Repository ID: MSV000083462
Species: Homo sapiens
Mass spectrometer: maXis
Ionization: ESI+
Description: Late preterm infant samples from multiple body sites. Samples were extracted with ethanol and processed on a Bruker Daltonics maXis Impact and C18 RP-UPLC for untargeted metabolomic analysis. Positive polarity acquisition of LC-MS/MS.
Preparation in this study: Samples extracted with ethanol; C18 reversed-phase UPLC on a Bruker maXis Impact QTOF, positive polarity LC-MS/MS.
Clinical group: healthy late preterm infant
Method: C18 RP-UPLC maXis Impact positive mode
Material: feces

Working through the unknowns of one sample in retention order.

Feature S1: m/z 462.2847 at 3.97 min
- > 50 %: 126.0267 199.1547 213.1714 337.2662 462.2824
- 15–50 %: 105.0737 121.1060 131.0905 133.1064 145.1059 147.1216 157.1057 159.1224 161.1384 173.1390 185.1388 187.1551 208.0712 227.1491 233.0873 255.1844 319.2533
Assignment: Ion formula probably C26H40NO6+. A better scan would help confirm this. Some main peaks are unassigned, so the spectrum may be mixed.

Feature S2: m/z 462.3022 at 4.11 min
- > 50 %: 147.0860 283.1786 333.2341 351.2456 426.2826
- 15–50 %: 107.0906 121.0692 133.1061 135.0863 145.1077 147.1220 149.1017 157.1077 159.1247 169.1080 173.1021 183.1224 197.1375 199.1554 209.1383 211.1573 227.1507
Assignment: Mass differences fit 2 H2O to 426.2826. Small ions: 145.1077 C5H13N4O+.

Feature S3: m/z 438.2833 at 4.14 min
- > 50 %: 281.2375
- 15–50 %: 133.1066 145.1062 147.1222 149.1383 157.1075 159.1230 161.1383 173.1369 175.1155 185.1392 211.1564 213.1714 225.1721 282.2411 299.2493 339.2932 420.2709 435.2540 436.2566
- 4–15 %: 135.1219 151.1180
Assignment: Ion formula probably C22H41NNaO6+. This ion alone may not settle the call.

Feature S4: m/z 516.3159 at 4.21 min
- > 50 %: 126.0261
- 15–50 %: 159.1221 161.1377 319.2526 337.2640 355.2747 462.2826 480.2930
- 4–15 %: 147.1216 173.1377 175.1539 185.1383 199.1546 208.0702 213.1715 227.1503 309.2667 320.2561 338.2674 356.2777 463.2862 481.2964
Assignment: Mass differences fit 2 H2O to 480.2930, 3 H2O to 462.2826.

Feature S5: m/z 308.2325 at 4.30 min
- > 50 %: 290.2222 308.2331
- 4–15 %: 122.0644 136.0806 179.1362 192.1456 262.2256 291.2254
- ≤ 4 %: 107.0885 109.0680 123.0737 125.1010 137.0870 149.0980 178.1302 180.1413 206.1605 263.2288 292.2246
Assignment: Tentative formulas, best first: C17H30N3O2+ 0.40. Mass differences fit H2O to 290.2222, CH2O2 to 262.2256.

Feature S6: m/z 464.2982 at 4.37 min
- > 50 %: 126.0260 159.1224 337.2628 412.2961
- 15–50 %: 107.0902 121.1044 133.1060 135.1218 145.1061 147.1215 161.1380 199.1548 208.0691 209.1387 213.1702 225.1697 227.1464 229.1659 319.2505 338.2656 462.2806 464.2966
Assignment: Ion formula probably C26H42NO6+. A better scan would help confirm this. Some main peaks are unassigned, so the spectrum may be mixed.

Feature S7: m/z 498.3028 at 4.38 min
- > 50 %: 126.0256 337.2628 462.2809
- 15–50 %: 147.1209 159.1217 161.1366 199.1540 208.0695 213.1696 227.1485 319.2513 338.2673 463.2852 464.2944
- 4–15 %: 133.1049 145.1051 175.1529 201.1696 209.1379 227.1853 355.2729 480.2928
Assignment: Mass differences fit H2O to 480.2928, 2 H2O to 462.2809.

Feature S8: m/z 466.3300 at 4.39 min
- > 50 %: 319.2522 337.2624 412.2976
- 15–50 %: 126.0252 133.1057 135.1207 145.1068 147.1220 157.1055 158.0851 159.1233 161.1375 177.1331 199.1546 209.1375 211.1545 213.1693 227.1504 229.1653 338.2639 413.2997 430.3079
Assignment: Mass differences fit 2 H2O to 430.3079, 3 H2O to 412.2976. Small ions: 159.1233 C6H15N4O+.

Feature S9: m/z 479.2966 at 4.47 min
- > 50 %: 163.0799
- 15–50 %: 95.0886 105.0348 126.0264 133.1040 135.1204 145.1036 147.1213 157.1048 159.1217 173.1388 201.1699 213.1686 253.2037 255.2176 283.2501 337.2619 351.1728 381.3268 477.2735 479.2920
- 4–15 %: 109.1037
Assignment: No confident match or formula.

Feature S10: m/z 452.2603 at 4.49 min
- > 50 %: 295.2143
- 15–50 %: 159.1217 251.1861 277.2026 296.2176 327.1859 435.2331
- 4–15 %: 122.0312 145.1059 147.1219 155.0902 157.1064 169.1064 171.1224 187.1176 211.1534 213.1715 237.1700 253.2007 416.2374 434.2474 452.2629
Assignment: Mass differences fit NH3 to 435.2331, 2 H2O to 416.2374.

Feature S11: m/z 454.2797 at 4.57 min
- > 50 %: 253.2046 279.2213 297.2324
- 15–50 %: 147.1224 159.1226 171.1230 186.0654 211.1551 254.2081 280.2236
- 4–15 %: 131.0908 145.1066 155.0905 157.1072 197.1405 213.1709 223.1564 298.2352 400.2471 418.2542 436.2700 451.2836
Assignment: Mass differences fit H2O to 436.2700, 3 H2O to 400.2471.

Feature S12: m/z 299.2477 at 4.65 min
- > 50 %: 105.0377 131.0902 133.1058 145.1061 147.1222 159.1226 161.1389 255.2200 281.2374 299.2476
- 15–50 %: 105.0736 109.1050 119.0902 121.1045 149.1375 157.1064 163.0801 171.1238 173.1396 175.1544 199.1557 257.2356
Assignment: Mass differences fit H2O to 281.2374.

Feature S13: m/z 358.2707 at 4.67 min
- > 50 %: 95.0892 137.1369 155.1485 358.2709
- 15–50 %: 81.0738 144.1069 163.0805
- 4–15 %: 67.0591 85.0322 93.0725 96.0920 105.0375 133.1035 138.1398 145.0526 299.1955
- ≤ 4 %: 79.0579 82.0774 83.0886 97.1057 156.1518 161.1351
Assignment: Ion formula probably C18H36N3O4+. This spectrum alone may not be enough to confirm it. Some main peaks are unassigned, so the spectrum may be mixed.

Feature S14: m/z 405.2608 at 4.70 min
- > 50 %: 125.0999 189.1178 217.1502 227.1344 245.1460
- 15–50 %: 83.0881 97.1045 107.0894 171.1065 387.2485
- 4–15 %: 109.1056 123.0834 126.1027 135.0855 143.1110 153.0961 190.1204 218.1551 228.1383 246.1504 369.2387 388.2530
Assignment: Mass differences fit H2O to 387.2485, 2 H2O to 369.2387.

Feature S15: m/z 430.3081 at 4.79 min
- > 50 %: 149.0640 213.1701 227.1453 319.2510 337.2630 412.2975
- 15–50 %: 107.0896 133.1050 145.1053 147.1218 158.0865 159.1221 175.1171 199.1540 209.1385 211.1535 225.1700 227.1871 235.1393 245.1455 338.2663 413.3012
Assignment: Ion formula probably C25H40N3O3+. Some main peaks are unassigned, so the spectrum may be mixed.

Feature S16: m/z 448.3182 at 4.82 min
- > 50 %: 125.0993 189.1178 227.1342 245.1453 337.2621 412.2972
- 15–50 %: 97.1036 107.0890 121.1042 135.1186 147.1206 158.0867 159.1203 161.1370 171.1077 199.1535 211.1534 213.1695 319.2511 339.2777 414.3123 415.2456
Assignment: Mass differences fit 2 H2O to 412.2972.

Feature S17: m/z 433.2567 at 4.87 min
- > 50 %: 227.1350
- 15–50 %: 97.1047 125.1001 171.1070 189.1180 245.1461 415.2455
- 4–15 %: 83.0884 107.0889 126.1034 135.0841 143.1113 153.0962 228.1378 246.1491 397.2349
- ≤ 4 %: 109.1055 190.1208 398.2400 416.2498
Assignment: Mass differences fit H2O to 415.2455, 2 H2O to 397.2349.

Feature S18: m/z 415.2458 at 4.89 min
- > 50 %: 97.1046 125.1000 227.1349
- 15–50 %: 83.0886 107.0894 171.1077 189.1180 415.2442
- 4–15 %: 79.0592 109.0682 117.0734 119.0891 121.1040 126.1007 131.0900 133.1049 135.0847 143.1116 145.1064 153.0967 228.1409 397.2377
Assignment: Ion formula probably C23H36NaO5+. This ion alone may not settle the call. Some main peaks are unassigned, so the spectrum may be mixed.

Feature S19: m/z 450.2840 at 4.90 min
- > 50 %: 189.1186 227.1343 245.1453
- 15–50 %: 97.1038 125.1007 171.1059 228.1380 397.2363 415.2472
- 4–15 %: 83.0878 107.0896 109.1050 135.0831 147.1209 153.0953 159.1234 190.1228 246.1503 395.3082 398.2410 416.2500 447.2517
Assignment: Mass differences fit H2O + NH3 to 415.2472. Small ions: 159.1234 C6H15N4O+.

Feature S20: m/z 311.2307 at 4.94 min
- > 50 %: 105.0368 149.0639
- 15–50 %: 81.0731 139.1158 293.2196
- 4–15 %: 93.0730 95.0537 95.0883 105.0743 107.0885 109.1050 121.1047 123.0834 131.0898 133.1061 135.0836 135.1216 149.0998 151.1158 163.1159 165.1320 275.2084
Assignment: Mass differences fit H2O to 293.2196, 2 H2O to 275.2084.

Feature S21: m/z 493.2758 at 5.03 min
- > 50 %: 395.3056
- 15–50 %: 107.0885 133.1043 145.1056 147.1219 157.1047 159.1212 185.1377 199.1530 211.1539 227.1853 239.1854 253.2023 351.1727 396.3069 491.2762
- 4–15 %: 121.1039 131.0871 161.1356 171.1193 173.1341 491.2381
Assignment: Small ions: 173.1341 C13H17+.

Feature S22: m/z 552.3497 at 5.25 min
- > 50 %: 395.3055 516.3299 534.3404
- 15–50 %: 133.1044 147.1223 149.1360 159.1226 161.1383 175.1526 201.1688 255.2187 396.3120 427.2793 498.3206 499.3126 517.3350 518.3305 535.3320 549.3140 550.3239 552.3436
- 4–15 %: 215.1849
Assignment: Mass differences fit H2O to 534.3404, 2 H2O to 516.3299, 3 H2O to 498.3206.
